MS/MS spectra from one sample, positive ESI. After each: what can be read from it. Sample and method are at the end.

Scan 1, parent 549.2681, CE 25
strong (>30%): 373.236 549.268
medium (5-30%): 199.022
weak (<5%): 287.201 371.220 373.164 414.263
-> Ion formula probably C27H42NaO10+. Confidence 0.68.
Annotated peaks: 199.022 C6H8NaO6+; 373.236 C21H34NaO4+; 549.268 C27H42NaO10+ (precursor)

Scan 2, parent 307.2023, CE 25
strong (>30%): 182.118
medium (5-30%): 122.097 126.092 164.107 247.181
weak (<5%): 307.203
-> Ion formula probably C17H27N2O3+. Confidence 0.51.
Annotated peaks: 122.097 C8H12N+; 126.092 C7H12NO+; 164.107 C10H14NO+; 182.118 C10H16NO2+; 247.181 C15H23N2O+ (C2H4O2 lost); 307.203 C17H27N2O3+ (precursor)

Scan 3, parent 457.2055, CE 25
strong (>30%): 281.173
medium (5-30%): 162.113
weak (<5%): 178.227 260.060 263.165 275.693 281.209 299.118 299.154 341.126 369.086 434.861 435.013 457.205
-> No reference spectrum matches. No formula scored well. Losses from the precursor: C6H8O6 to 281.173. Small ions: 162.113 C7H16NO3+.

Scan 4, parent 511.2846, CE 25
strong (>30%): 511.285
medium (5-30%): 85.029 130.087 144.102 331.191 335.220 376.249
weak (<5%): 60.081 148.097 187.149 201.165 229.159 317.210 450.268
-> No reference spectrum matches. No formula scored well. Small ions: 148.097 C6H14NO3+, 144.102 C7H14NO2+, 130.087 C6H12NO2+, 85.029 C4H5O2+, 60.081 C3H10N+. Often a marker: 85.029 (the acylcarnitine marker); isomers are possible.

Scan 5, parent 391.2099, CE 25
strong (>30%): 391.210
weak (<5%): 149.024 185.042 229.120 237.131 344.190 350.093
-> Ion formula probably C20H32NaO6+. Confidence 0.62.
Annotated peaks: 149.024 C8H5O3+; 185.042 C6H10NaO5+; 229.120 C13H18NaO2+; 391.210 C20H32NaO6+ (precursor)

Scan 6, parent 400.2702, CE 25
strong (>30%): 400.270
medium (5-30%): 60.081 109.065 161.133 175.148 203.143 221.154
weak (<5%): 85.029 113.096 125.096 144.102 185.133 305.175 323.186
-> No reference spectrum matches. Ranked ion formulas (unconfirmed): C21H38NO6+ (97% of fragment height). Under C21H38NO6+: peaks explained: 323.186 C18H27O5+, 305.175 C18H25O4+, 221.154 C14H21O2+, 203.143 C14H19O+, 185.133 C14H17+, 175.148 C13H19+, 161.133 C12H17+, 125.096 C8H13O+, 113.096 C7H13O+, 109.065 C7H9O+, 85.029 C4H5O2+.

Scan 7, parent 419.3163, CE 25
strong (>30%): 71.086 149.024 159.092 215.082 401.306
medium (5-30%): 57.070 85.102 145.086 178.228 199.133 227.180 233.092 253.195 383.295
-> Ion formula probably C26H43O4+. Confidence 0.85.
Annotated peaks: 57.070 C4H9+; 71.086 C5H11+; 85.102 C6H13+; 145.086 C7H13O3+; 149.024 C8H5O3+; 199.133 C11H19O3+; 227.180 C17H23+; 383.295 C26H39O2+ (2 H2O lost); 401.306 C26H41O3+ (H2O lost)

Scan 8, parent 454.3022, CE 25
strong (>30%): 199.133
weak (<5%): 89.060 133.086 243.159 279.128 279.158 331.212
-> Ion formula probably C21H44NO9+. Confidence 0.53.
Annotated peaks: 199.133 C11H19O3+

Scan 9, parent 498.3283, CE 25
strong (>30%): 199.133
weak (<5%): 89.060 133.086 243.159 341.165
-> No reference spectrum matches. Ranked ion formulas (unconfirmed): C23H48NO10+ (94% of fragment height). Top candidate: [M+NH4]+ of C23H44O10.

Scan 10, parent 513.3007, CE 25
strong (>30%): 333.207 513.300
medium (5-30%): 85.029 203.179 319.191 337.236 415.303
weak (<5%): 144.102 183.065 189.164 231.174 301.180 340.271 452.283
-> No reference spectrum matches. No formula scored well. Small ions: 144.102 C7H14NO2+, 85.029 C4H5O2+.

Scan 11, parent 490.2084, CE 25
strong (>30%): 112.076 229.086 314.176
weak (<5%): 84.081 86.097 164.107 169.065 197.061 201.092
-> Likely formula C25H31NO9 ([M+H]+, ion C25H32NO9+). Class: Organooxygen compounds. Confidence 0.87.
Annotated peaks: 112.076 C6H10NO+; 201.092 C13H13O2+; 229.086 C14H13O3+; 314.176 C19H24NO3+
Structure candidates for C25H31NO9 [M+H]+, most likely first: COc1cc(C=CC=CC=CC(=O)N2CCCCC2)ccc1OC1OC(C(=O)O)C(O)C(O)C1O (in silico), p=0.15; other, p=0.85

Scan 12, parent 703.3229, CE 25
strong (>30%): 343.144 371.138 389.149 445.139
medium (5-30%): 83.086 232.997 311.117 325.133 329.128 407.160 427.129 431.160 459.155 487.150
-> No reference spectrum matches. Ranked ion formulas (unconfirmed): C35H53NaO11P+ (100% of fragment height). Small ions: 83.086 C6H11+.

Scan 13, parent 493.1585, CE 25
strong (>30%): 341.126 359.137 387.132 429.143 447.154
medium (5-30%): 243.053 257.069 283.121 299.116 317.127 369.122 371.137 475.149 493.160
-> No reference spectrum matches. Ranked ion formulas (unconfirmed): C24H26N2NaO8+ (94% of fragment height). Losses from the precursor: H2O to 475.149, CH2O2 to 447.154, CH2O2 + H2O to 429.143, C6H8O6 to 317.127.

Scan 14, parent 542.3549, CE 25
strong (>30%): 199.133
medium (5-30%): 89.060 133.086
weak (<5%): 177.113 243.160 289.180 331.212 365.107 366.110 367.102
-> Likely formula C25H48O11 ([M+NH4]+, ion C25H52NO11+). Confidence 0.73.
Annotated peaks: 89.060 C4H9O2+; 133.086 C6H13O3+; 199.133 C11H19O3+

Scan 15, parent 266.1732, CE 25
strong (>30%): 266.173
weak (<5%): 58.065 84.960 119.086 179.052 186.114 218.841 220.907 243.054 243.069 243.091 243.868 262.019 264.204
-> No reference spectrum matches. No formula scored well. Small ions: 58.065 C3H8N+.

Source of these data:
Organism listed for the study: Homo sapiens
Project: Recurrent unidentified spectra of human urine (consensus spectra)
